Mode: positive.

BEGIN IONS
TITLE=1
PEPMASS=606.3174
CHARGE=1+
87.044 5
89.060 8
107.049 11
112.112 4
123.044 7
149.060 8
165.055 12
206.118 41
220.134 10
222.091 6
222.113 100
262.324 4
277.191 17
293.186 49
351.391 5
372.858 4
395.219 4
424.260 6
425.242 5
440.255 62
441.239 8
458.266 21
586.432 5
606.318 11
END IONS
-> By mass alone: 123.044 C7H7O2+, 107.049 C7H7O+, 89.060 C4H9O2+, 87.044 C4H7O2+. Formula candidates: C34H44N3O7+, score 0.20. Retention time: 197 s.

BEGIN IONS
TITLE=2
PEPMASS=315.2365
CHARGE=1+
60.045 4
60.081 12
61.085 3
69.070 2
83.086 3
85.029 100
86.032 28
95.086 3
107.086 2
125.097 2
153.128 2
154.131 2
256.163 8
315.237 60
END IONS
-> By mass alone: 85.029 C4H5O2+, 60.081 C3H10N+. Retention time: 234 s.

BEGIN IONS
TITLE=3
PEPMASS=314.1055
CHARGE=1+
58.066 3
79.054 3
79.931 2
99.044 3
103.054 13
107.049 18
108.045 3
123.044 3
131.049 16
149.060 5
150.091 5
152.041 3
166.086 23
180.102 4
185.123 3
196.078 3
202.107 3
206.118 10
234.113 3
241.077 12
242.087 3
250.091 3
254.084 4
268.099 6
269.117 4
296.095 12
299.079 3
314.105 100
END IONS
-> Likely formula C14H19NO5S ([M+H]+, ion C14H20NO5S+). Retention time: 153 s.
Peak assignments: m/z 58.066 C3H8N+ | m/z 79.054 C6H7+ | m/z 99.044 C5H7O2+ | m/z 103.054 C8H7+ | m/z 107.049 C7H7O+ | m/z 108.045 C6H6NO+ | m/z 123.044 C7H7O2+ | m/z 131.049 C9H7O+ | m/z 149.060 C9H9O2+ | m/z 150.091 C9H12NO+ | m/z 166.086 C9H12NO2+ | m/z 180.102 C10H14NO2+ | m/z 196.078 C10H14NOS+ | m/z 202.107 C9H16NO4+ | m/z 206.118 C12H16NO2+ | m/z 234.113 C13H16NO3+ | m/z 241.077 C11H15NO3S+• | m/z 254.084 C12H16NO3S+ | m/z 296.095 C14H18NO4S+ | m/z 314.105 C14H20NO5S+ (precursor)

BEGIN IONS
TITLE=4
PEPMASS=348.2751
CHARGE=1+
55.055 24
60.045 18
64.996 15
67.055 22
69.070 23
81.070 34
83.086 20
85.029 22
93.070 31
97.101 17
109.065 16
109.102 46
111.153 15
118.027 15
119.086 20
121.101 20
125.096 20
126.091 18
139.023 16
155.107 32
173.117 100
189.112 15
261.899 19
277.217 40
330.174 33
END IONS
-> A weak lead: FA 18:1;O3, C18H34O5, [M+NH4]+. Retention time: 233 s.
Peak assignments: m/z 55.055 C4H7+ | m/z 67.055 C5H7+ | m/z 69.070 C5H9+ | m/z 81.070 C6H9+ | m/z 83.086 C6H11+ | m/z 85.029 C4H5O2+ | m/z 93.070 C7H9+ | m/z 97.101 C7H13+ | m/z 109.065 C7H9O+ | m/z 109.102 C8H13+ | m/z 119.086 C9H11+ | m/z 121.101 C9H13+ | m/z 125.096 C8H13O+ | m/z 155.107 C9H15O2+ | m/z 173.117 C9H17O3+ | m/z 189.112 C9H17O4+ | m/z 277.217 C18H29O2+

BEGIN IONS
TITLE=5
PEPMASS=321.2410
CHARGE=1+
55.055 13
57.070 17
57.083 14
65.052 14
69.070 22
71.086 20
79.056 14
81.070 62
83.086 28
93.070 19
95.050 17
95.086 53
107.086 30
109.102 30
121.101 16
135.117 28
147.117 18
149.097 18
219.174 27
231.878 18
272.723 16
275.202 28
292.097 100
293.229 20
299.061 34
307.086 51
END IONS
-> By mass alone: 147.117 C11H15+, 135.117 C10H15+, 121.101 C9H13+, 109.102 C8H13+, 107.086 C8H11+, 95.086 C7H11+, 95.050 C6H7O+, 93.070 C7H9+, 83.086 C6H11+, 81.070 C6H9+, 71.086 C5H11+, 69.070 C5H9+, 57.070 C4H9+, 55.055 C4H7+. Retention time: 368 s.

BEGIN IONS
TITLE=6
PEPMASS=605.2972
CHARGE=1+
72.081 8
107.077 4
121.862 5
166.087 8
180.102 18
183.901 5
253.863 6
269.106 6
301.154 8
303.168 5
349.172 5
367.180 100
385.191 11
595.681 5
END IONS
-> Best ion formula, uncertain: C33H41N4O7+. This spectrum alone may not be enough to confirm it. Retention time: 223 s.
Peak assignments: m/z 72.081 C4H10N+ | m/z 166.087 C9H12NO2+ | m/z 180.102 C10H14NO2+ | m/z 301.154 C17H21N2O3+ | m/z 349.172 C13H25N4O7+ | m/z 367.180 C25H23N2O+ | m/z 385.191 C25H25N2O2+

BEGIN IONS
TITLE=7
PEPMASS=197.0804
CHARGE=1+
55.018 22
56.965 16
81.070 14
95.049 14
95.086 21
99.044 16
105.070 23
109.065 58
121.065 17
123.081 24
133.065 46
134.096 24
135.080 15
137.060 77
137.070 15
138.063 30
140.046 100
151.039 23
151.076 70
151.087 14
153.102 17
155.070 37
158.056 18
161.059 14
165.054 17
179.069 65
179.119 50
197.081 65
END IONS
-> Best ion formula, uncertain: C10H13O4+. Retention time: 56 s.
Structure candidates for C10H12O4 [M+H]+, most likely first: Xanthoxylin, COc1cc(O)c(C(C)=O)c(OC)c1 (0.26) | not listed (0.74)
Peak assignments: m/z 55.018 C3H3O+ | m/z 81.070 C6H9+ | m/z 95.049 C6H7O+ | m/z 95.086 C7H11+ | m/z 99.044 C5H7O2+ | m/z 105.070 C8H9+ | m/z 109.065 C7H9O+ | m/z 121.065 C8H9O+ | m/z 123.081 C8H11O+ | m/z 133.065 C9H9O+ | m/z 135.080 C9H11O+ | m/z 137.060 C8H9O2+ | m/z 151.039 C8H7O3+ | m/z 151.076 C9H11O2+ | m/z 155.070 C8H11O3+ | m/z 161.059 C10H9O2+ | m/z 165.054 C9H9O3+ | m/z 197.081 C10H13O4+ (precursor)

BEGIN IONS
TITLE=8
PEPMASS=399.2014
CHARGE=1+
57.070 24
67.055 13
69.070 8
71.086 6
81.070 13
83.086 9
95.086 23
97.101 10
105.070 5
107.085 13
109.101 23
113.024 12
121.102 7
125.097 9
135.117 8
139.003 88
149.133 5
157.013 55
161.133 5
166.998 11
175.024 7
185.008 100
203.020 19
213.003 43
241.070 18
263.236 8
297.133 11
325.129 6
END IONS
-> Likely formula C20H30O8 ([M+H]+, ion C20H31O8+). Retention time: 384 s.
Peak assignments: m/z 57.070 C4H9+ | m/z 67.055 C5H7+ | m/z 69.070 C5H9+ | m/z 71.086 C5H11+ | m/z 81.070 C6H9+ | m/z 83.086 C6H11+ | m/z 95.086 C7H11+ | m/z 97.101 C7H13+ | m/z 105.070 C8H9+ | m/z 107.085 C8H11+ | m/z 109.101 C8H13+ | m/z 113.024 C5H5O3+ | m/z 121.102 C9H13+ | m/z 125.097 C8H13O+ | m/z 135.117 C10H15+ | m/z 149.133 C11H17+ | m/z 157.013 C6H5O5+ | m/z 161.133 C12H17+ | m/z 175.024 C6H7O6+ | m/z 185.008 C7H5O6+ | m/z 203.020 C7H7O7+ | m/z 213.003 C8H5O7+ | m/z 241.070 C11H13O6+ | m/z 297.133 C15H21O6+ | m/z 325.129 C16H21O7+

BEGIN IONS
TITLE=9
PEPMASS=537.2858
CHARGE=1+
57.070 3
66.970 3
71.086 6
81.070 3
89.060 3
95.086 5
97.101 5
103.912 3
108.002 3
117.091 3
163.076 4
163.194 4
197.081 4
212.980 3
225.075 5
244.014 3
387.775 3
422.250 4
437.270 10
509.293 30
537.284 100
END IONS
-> Best ion formula, uncertain: C33H37N4O3+. This scan alone may not settle the call. Retention time: 385 s.
Structure candidates for C33H36N4O3 [M+H]+, most likely first: C=Cc1c(C)c2[nH]c1=CC1=NC(=Cc3[nH]c4c(c3C)C(=O)OC(=O)C4C3N=C(C=2)C(C)C3CCC)C(CC)=C1C (0.09) | C=Cc1c(C)c2cc3nc(c(C)c4nc(cc5[nH]c(cc1[nH]2)c(C)c5CC)C(C)=C4)C(CCC(=O)OC=O)C3C (0.06) | C=Cc1c2[nH]c(c1C)C=C1NC(=C3CC(=O)OC(=O)c4c3[nH]c(c4C)C=c3[nH]c(c(C)c3CC)=C2)C(CC)C1C (0.03) | not listed (0.82)
Peak assignments: m/z 57.070 C4H9+ | m/z 71.086 C5H11+ | m/z 81.070 C6H9+ | m/z 95.086 C7H11+ | m/z 97.101 C7H13+ | m/z 117.091 C6H13O2+ | m/z 163.076 C10H11O2+ | m/z 437.270 C29H33N4+ | m/z 509.293 C32H37N4O2+ | m/z 537.284 C33H37N4O3+ (precursor)

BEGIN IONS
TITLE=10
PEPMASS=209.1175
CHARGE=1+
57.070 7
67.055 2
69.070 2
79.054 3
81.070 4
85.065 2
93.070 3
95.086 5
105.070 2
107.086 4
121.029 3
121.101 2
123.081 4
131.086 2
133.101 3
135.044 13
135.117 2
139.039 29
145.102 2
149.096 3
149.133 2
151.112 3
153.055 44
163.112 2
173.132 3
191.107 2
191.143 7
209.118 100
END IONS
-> Composition C12H17O3+; not identified further. This scan alone may not settle the call. Retention time: 267 s.
Peak assignments: m/z 57.070 C4H9+ | m/z 69.070 C5H9+ | m/z 79.054 C6H7+ | m/z 81.070 C6H9+ | m/z 85.065 C5H9O+ | m/z 93.070 C7H9+ | m/z 95.086 C7H11+ | m/z 105.070 C8H9+ | m/z 107.086 C8H11+ | m/z 121.029 C7H5O2+ | m/z 121.101 C9H13+ | m/z 123.081 C8H11O+ | m/z 131.086 C10H11+ | m/z 133.101 C10H13+ | m/z 135.044 C8H7O2+ | m/z 135.117 C10H15+ | m/z 139.039 C7H7O3+ | m/z 145.102 C11H13+ | m/z 149.096 C10H13O+ | m/z 151.112 C10H15O+ | m/z 153.055 C8H9O3+ | m/z 163.112 C11H15O+ | m/z 191.107 C12H15O2+ | m/z 209.118 C12H17O3+ (precursor)

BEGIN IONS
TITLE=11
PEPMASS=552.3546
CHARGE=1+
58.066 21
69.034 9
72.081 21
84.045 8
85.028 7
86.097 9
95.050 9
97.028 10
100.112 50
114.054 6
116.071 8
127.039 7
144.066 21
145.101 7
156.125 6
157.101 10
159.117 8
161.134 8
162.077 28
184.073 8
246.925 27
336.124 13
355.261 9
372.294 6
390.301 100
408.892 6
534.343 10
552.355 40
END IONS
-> Mass differences fit H2O to 534.343, C6H10O5 to 390.301. Formula candidates: C30H50NO8+, score 0.80. If C30H50NO8+: fragment formulas: 534.343 C30H48NO7+, 390.301 C24H40NO3+, 162.077 C6H12NO4+, 161.134 C12H17+, 159.117 C12H15+, 157.101 C12H13+, 145.101 C11H13+, 144.066 C6H10NO3+, 127.039 C6H7O3+, 116.071 C5H10NO2+, 114.054 C5H8NO2+, 100.112 C6H14N+, 97.028 C5H5O2+, 95.050 C6H7O+, 86.097 C5H12N+, 85.028 C4H5O2+, 84.045 C4H6NO+, 72.081 C4H10N+, 69.034 C4H5O+, 58.066 C3H8N+. Retention time: 225 s.

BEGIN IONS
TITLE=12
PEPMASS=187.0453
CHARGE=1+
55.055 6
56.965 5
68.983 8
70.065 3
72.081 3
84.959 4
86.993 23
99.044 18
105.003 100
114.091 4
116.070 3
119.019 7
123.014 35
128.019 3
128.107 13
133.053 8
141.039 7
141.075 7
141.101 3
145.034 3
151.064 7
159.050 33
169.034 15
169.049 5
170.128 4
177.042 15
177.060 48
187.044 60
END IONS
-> Mass differences fit H2O to 169.034, CO to 159.050. Retention time: 26 s.

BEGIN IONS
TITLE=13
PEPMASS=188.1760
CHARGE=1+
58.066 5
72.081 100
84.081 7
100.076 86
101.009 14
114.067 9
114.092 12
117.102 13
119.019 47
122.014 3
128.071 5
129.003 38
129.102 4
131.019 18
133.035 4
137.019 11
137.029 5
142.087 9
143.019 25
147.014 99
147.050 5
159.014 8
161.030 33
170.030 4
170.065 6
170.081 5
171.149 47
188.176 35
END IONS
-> Likely formula C9H21N3O ([M+H]+, ion C9H22N3O+). Retention time: 16 s.

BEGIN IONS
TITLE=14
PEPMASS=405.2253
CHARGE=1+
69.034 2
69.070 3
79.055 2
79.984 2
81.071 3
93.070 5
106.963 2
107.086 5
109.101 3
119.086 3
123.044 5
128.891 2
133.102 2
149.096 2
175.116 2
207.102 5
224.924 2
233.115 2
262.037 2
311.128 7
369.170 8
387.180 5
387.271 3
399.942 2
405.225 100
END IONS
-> Best ion formula, uncertain: C21H34NaO6+. Another ion of the same compound would help confirm this. Retention time: 269 s.
Peak assignments: m/z 69.034 C4H5O+ | m/z 69.070 C5H9+ | m/z 79.055 C6H7+ | m/z 81.071 C6H9+ | m/z 93.070 C7H9+ | m/z 107.086 C8H11+ | m/z 109.101 C8H13+ | m/z 119.086 C9H11+ | m/z 123.044 C7H7O2+ | m/z 133.102 C10H13+ | m/z 149.096 C10H13O+ | m/z 207.102 C12H15O3+ | m/z 233.115 C12H18NaO3+ | m/z 405.225 C21H34NaO6+ (precursor)

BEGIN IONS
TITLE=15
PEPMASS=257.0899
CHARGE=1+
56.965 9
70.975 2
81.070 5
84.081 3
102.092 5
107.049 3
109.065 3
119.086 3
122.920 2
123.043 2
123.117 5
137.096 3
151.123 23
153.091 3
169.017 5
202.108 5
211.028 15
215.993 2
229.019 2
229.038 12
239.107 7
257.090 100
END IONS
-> Composition C12H14N2NaO3+; not identified further. Another ion of the same compound would help confirm this. Retention time: 160 s.

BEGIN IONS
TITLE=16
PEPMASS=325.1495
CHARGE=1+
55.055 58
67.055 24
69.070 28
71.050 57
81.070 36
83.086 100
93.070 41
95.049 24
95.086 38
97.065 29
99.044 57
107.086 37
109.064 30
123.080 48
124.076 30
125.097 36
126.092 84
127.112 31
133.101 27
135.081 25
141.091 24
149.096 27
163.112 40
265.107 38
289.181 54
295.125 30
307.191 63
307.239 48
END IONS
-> By mass alone: 141.091 C8H13O2+, 127.112 C8H15O+, 126.092 C7H12NO+, 125.097 C8H13O+, 124.076 C7H10NO+, 123.080 C8H11O+, 107.086 C8H11+, 99.044 C5H7O2+, 97.065 C6H9O+, 95.086 C7H11+, 95.049 C6H7O+, 93.070 C7H9+, 83.086 C6H11+, 81.070 C6H9+, 71.050 C4H7O+, 69.070 C5H9+, 67.055 C5H7+, 55.055 C4H7+. Retention time: 206 s.

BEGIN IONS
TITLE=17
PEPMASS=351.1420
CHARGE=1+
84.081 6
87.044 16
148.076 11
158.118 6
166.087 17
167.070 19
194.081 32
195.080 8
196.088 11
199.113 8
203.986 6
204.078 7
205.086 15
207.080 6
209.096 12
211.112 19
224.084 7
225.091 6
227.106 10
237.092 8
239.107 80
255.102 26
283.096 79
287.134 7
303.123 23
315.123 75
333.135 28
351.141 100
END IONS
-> By mass alone: 158.118 C8H16NO2+, 87.044 C4H7O2+, 84.081 C5H10N+. Retention time: 143 s.

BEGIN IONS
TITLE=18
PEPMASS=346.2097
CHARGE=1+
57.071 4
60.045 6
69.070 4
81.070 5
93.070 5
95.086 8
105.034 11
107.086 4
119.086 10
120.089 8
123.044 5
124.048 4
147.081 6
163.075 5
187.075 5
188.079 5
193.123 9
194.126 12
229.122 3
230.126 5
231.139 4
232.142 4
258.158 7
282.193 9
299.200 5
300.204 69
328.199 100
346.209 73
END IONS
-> Composition C21H29O4+; not identified further. The selected precursor is its M+1 isotope peak. Retention time: 323 s.

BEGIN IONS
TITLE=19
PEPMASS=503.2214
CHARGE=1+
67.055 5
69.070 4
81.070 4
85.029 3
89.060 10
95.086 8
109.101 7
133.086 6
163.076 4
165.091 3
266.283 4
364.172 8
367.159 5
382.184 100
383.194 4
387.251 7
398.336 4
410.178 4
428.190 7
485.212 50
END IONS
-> Mass differences fit H2O to 485.212. Formula candidates: C26H35N2O6S+, score 0.66; C20H36N2NaO11+, score 0.11. If C26H35N2O6S+: peaks explained: 485.212 C26H33N2O5S+, 428.190 C24H30NO4S+, 410.178 C24H28NO3S+, 382.184 C23H28NO2S+, 109.101 C8H13+, 95.086 C7H11+, 67.055 C5H7+. Retention time: 308 s.

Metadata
Organism: Homo sapiens
Mass spectrometer: Q Exactive
Sample: method: C18 reverse phase, positive ESI, Q Exactive; treatment: bacteriophage therapy with antibiotics; extract: ethanol-water (9:1); material: feces swab; time: day 10; clinical group: Staphylococcus aureus device infection
Dataset: Bacteriophage
Keywords: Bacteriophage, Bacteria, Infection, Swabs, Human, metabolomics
